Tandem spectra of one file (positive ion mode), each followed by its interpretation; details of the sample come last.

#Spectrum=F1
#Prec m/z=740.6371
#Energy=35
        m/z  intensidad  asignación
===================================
     83.085          19    C6H11+
     93.070           4
     95.085          12    C7H11+
     97.101           4    C7H13+
    109.101           6    C8H13+
    111.080          11   C7H11O+
    121.101           6    C9H13+
    123.117           5    C9H15+
    135.117           5   C10H15+
    139.075           4  C8H11O2+
    157.086          18  C8H13O3+
    175.096          22  C8H15O4+
    213.112         100 C11H17O4+
    367.337           5   C27H43+
    441.321          45 C25H45O6+
    449.327          21
    467.337          66
    469.353          34 C27H49O6+
    477.358          12
    495.368          47
    549.488          76 C35H65O4+
    705.566          73
Interpretation: Composition C44H86NO7+; not identified further. Class: Glycerolipids. A better scan would help confirm this. The spectrum may be mixed. Observed at 499 s.

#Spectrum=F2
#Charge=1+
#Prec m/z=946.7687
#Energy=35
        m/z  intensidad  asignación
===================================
     95.085          37    C7H11+
    107.085          22    C8H11+
    109.101          24    C8H13+
    121.101          24    C9H13+
    261.221          29  C18H29O+
    277.216         100 C18H29O2+
    293.211          30 C18H29O3+
    489.358          23 C30H49O5+
    493.390          21
    573.488          29 C37H65O4+
    589.482          82 C37H65O5+
    599.503          53 C39H67O4+
    601.519          22 C39H69O4+
    611.467          60
    613.480          22 C39H65O5+
    615.498          44 C39H67O5+
    617.513          54 C39H69O5+
    627.462          26
    629.478          47 C39H65O6+
    631.493          31 C39H67O6+
    877.726          41
    893.722          25 C57H97O7+
Interpretation: Best ion formula, uncertain: C57H104NO9+. Observed at 496 s.

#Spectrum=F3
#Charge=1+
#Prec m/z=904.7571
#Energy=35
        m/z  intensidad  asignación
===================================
     95.085          14    C7H11+
    107.085           7    C8H11+
    109.101           9    C8H13+
    121.101           9    C9H13+
    123.117           8    C9H15+
    135.116          10   C10H15+
    155.106           8  C9H15O2+
    261.221           8  C18H29O+
    277.216          24 C18H29O2+
    279.231          11 C18H31O2+
    573.487          43 C37H65O4+
    575.498          11
    587.465          49 C37H63O5+
    589.482         100 C37H65O5+
    591.493          12
    595.472          16
    601.518          19 C39H69O4+
    613.479          17
    615.497          37 C39H67O5+
    617.512          18 C39H69O5+
    851.711          73 C55H95O6+
    869.719          10 C55H97O7+
Interpretation: Best ion formula, uncertain: C55H102NO8+. Observed at 499 s.

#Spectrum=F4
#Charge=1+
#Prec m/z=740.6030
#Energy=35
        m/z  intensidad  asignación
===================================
     83.085          17    C6H11+
     95.085          11    C7H11+
     97.101           4    C7H13+
    109.101           6    C8H13+
    111.080          10   C7H11O+
    121.101           5    C9H13+
    123.117           4
    129.091           3
    135.117           4
    139.075           4
    157.086          15  C8H13O3+
    175.096          22  C8H15O4+
    213.112         100 C11H17O4+
    237.221           4
    441.321          38 C25H45O6+
    449.327          20
    467.337          73 C27H47O6+
    469.353          38 C27H49O6+
    477.358          15
    495.369          38 C29H51O6+
    549.488          70 C35H65O4+
    705.566          73 C43H77O7+
Interpretation: Best ion formula, uncertain: C43H82NO8+. Observed at 499 s.

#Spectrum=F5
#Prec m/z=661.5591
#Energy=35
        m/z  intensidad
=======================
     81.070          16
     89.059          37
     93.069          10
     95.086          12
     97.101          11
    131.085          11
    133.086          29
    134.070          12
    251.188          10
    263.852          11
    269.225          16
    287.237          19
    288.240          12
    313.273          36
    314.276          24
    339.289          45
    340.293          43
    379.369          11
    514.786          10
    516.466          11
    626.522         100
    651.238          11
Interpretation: Composition C41H74NO5+; not identified further. The selected precursor is its M+1 isotope peak. Observed at 500 s.

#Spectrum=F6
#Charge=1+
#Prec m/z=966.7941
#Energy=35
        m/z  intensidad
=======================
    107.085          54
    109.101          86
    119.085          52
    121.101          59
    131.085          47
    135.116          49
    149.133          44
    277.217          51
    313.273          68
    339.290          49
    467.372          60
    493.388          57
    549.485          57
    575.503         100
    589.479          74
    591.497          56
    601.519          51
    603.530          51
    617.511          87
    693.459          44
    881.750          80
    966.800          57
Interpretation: Fragments with one fitting formula: 149.133 C11H17+, 135.116 C10H15+, 131.085 C10H11+, 121.101 C9H13+, 119.085 C9H11+, 109.101 C8H13+, 107.085 C8H11+. No confident formula. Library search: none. Observed at 497 s.

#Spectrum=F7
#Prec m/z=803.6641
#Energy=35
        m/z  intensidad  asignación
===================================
    125.000           5  C2H6O4P+
    184.073         100 C5H15NO4P+
    759.619           3
    768.589           4
Interpretation: Best ion formula, uncertain: C45H92N2O7P+. Observed at 498 s.

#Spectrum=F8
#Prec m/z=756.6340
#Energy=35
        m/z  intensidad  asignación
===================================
     85.101          25    C6H13+
     87.044          15   C4H7O2+
     89.059          81
     95.085          34    C7H11+
    109.101          15    C8H13+
    123.116          17    C9H15+
    133.086          73
    177.112          38
    313.274          77 C19H37O3+
    339.290          50 C21H39O3+
    369.352          45   C27H45+
    425.363          30 C26H49O4+
    449.364          26
    483.331         100
    483.366          16 C28H51O6+
    520.751          15
    549.490          33
    551.456          15
    551.501          60 C35H67O4+
    575.503          22
    577.518          60 C37H69O4+
    670.933          14
Interpretation: Best ion formula, uncertain: C44H86NO8+. A better scan would help confirm this. The spectrum may be mixed. Observed at 498 s.

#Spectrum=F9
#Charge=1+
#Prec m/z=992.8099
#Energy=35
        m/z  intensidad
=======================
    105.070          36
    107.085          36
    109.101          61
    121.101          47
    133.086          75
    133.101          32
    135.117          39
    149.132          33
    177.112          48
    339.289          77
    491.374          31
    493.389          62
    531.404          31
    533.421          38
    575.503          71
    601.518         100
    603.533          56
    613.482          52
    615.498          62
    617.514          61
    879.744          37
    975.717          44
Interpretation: Fragments with one fitting formula: 149.132 C11H17+, 135.117 C10H15+, 133.101 C10H13+, 133.086 C6H13O3+, 121.101 C9H13+, 109.101 C8H13+, 107.085 C8H11+, 105.070 C8H9+. No confident formula. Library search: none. Observed at 499 s.

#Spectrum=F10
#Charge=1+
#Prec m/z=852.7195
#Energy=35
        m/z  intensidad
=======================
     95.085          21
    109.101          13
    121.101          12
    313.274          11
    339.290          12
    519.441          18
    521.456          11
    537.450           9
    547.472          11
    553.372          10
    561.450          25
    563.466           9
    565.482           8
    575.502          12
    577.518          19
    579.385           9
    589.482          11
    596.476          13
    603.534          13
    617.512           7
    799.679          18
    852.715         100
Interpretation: Best ion formula, uncertain: C55H95O6+. The spectrum may be mixed. Observed at 500 s.

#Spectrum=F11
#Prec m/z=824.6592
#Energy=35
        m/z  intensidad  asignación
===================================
     93.070          14     C7H9+
     95.085          35    C7H11+
    107.085          15    C8H11+
    109.101          22    C8H13+
    121.101          22    C9H13+
    123.080          23   C8H11O+
    135.116          12   C10H15+
    167.106          14 C10H15O2+
    265.252          12  C18H33O+
    339.290          41 C21H39O3+
    493.389          33 C30H53O5+
    495.439          14 C31H59O4+
    507.368         100 C30H51O6+
    525.379          53 C30H53O7+
    533.383          18
    551.394          49 C32H55O7+
    561.451          15 C35H61O5+
    563.503          17 C36H67O4+
    577.518          50 C37H69O4+
    589.481          12 C37H65O5+
    603.535          71 C39H71O4+
    771.613          13 C48H83O7+
Interpretation: Best ion formula, uncertain: C48H90NO9+. Observed at 497 s.

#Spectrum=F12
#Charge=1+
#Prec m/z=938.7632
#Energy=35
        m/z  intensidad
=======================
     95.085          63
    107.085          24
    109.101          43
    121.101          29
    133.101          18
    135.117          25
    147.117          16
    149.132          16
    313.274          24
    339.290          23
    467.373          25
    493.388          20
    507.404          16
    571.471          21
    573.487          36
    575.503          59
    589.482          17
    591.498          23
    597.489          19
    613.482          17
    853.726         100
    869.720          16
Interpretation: Fragments with one fitting formula: 149.132 C11H17+, 147.117 C11H15+, 135.117 C10H15+, 133.101 C10H13+, 121.101 C9H13+, 109.101 C8H13+, 107.085 C8H11+, 95.085 C7H11+. No confident formula. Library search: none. Observed at 496 s.

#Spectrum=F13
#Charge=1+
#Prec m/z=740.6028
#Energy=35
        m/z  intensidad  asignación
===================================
     83.085          20    C6H11+
     95.085          10    C7H11+
    109.101           8    C8H13+
    111.080          10   C7H11O+
    135.117           6   C10H15+
    157.086          15  C8H13O3+
    175.096          24  C8H15O4+
    213.112         100 C11H17O4+
    311.258           6 C19H35O3+
    313.274           8 C19H37O3+
    339.289           6 C21H39O3+
    425.363           9 C26H49O4+
    441.321          35 C25H45O6+
    449.326          18
    467.337          53 C27H47O6+
    469.352          71 C27H49O6+
    477.358           7
    495.368          29 C29H51O6+
    549.487          97 C35H65O4+
    575.503          11 C37H67O4+
    577.509          12
    705.566          45 C43H77O7+
Interpretation: Best ion formula, uncertain: C43H82NO8+. Observed at 496 s.

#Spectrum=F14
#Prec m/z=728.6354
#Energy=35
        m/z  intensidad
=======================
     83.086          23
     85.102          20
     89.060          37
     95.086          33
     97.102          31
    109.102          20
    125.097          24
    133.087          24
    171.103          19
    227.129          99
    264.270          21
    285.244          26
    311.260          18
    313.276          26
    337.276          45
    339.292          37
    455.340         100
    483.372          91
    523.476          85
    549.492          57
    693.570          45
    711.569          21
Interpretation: Best ion formula, uncertain: C43H86NO7+. The spectrum may be mixed. Observed at 497 s.

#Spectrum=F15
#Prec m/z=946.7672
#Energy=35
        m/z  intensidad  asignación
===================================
     95.085          33    C7H11+
    107.085          22    C8H11+
    109.101          24    C8H13+
    121.101          26    C9H13+
    135.117          29   C10H15+
    161.132          22   C12H17+
    261.221          25  C18H29O+
    277.216         100 C18H29O2+
    339.290          20 C21H39O3+
    493.389          28 C30H53O5+
    573.486          22 C37H65O4+
    589.482          59 C37H65O5+
    599.504          33 C39H67O4+
    601.517          27 C39H69O4+
    611.466          49
    613.479          24 C39H65O5+
    615.498          58 C39H67O5+
    617.511          61 C39H69O5+
    629.476          51 C39H65O6+
    631.492          26 C39H67O6+
    877.727          37
    893.719          24 C57H97O7+
Interpretation: Best ion formula, uncertain: C57H104NO9+. Observed at 499 s.

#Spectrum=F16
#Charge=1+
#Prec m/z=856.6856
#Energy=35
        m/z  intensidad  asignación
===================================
     93.070          11     C7H9+
     95.085          19    C7H11+
    109.101          13    C8H13+
    121.101          27    C9H13+
    135.117          15   C10H15+
    139.111          13   C9H15O+
    145.101          10   C11H13+
    163.111          15  C11H15O+
    227.128          21 C12H19O4+
    245.138          46 C12H21O5+
    301.164          27 C15H25O6+
    313.273          36 C19H37O3+
    339.290          30 C21H39O3+
    439.342          11 C26H47O5+
    467.410          10 C29H55O4+
    538.382          12
    539.394         100 C31H55O7+
    557.402          21 C31H57O8+
    565.410          98
    577.519          90 C37H69O4+
    583.419          22 C33H59O8+
    803.641          10 C49H87O8+
Interpretation: Best ion formula, uncertain: C49H94NO10+. Observed at 497 s.

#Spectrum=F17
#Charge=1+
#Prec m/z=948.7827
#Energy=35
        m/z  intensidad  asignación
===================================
     95.085          39    C7H11+
    107.085          20    C8H11+
    109.101          26    C8H13+
    121.101          22    C9H13+
    135.117          27   C10H15+
    243.210          16   C18H27+
    261.221          21  C18H29O+
    277.216          40 C18H29O2+
    339.289          22 C21H39O3+
    493.388          22 C30H53O5+
    531.404          21 C33H55O5+
    573.487          17 C37H65O4+
    589.482          39 C37H65O5+
    597.487          33
    599.503          24 C39H67O4+
    601.518          64 C39H69O4+
    613.482          36
    615.497          42 C39H67O5+
    617.513          50 C39H69O5+
    631.492          35 C39H67O6+
    879.741         100
    895.734          28 C57H99O7+
Interpretation: Best ion formula, uncertain: C57H106NO9+. Observed at 499 s.

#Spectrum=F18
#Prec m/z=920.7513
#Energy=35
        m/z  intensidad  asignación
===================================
     93.070          25     C7H9+
     95.085          35    C7H11+
    107.085          20    C8H11+
    109.101          33    C8H13+
    121.101          21    C9H13+
    135.117          22   C10H15+
    261.221          20  C18H29O+
    277.216          36 C18H29O2+
    279.231          21 C18H31O2+
    467.373          21 C28H51O5+
    573.488          48 C37H65O4+
    575.501          30 C37H67O4+
    587.466          30 C37H63O5+
    589.482         100 C37H65O5+
    591.496          44 C37H67O5+
    603.461          28 C37H63O6+
    611.466          21
    615.498          21 C39H67O5+
    617.513          21 C39H69O5+
    629.477          39
    851.711          39
    867.707          19 C55H95O7+
Interpretation: Best ion formula, uncertain: C55H102NO9+. Observed at 496 s.

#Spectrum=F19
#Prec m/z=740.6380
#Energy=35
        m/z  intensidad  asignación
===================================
     83.085          20    C6H11+
     95.085          12    C7H11+
    109.101           8    C8H13+
    111.080          10   C7H11O+
    157.086          12  C8H13O3+
    175.096          23  C8H15O4+
    213.112         100 C11H17O4+
    237.221           6  C16H29O+
    311.258           8 C19H35O3+
    313.273           6 C19H37O3+
    425.362           8 C26H49O4+
    441.321          35 C25H45O6+
    449.326          14
    449.362           6
    467.337          63
    469.352          65 C27H49O6+
    477.357           6
    495.368          30
    549.487          88 C35H65O4+
    575.502          13
    577.510          10
    705.565          48
Interpretation: Composition C44H86NO7+; not identified further. Class: Glycerolipids. A better scan would help confirm this. The spectrum may be mixed. Observed at 495 s.

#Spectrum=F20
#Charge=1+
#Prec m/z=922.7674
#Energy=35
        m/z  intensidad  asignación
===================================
     95.085          38    C7H11+
    107.085          14    C8H11+
    109.101          26    C8H13+
    119.085          13    C9H11+
    121.101          21    C9H13+
    133.101          13   C10H13+
    135.117          20   C10H15+
    277.216          13 C18H29O2+
    491.374          13 C30H51O5+
    493.390          15 C33H51NO2+•
    507.404          18 C31H55O5+
    531.404          12
    571.473          17
    573.487          30 C37H65O4+
    575.502          33 C37H67O4+
    587.466          24
    589.482          21 C37H65O5+
    591.498          33 C37H67O5+
    597.487          19
    599.503          15
    615.497          11
    853.726         100
Interpretation: Best ion formula, uncertain: C55H104NO9+. Observed at 496 s.

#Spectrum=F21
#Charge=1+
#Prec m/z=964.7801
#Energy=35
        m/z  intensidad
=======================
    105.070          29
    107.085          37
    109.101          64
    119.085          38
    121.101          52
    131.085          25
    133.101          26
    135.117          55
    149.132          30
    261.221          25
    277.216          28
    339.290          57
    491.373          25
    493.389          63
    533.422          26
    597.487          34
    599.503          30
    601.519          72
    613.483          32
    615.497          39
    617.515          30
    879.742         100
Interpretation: Fragments with one fitting formula: 149.132 C11H17+, 135.117 C10H15+, 133.101 C10H13+, 131.085 C10H11+, 121.101 C9H13+, 119.085 C9H11+, 109.101 C8H13+, 107.085 C8H11+, 105.070 C8H9+. No confident formula. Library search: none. Observed at 498 s.

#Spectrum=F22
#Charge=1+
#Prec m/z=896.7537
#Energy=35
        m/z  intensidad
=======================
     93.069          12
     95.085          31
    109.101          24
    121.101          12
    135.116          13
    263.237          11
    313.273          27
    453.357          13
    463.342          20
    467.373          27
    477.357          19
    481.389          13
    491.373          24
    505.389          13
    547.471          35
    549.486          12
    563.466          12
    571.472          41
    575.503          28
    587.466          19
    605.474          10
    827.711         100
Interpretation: Fragments with one fitting formula: 135.116 C10H15+, 121.101 C9H13+, 109.101 C8H13+, 95.085 C7H11+, 93.069 C7H9+. No confident formula. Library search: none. Observed at 498 s.

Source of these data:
Organism: Homo sapiens
Instrument: Obitrap ID-X Tribrid
Study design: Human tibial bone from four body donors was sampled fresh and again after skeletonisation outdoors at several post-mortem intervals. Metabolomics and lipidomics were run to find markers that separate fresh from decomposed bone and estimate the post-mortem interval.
Decomposition stage: Fresh
Method: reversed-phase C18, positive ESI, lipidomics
Material: tibial bone
Clinical group: deceased body donor
Time: 2-10 days (fresh, pre-placement)
Dataset: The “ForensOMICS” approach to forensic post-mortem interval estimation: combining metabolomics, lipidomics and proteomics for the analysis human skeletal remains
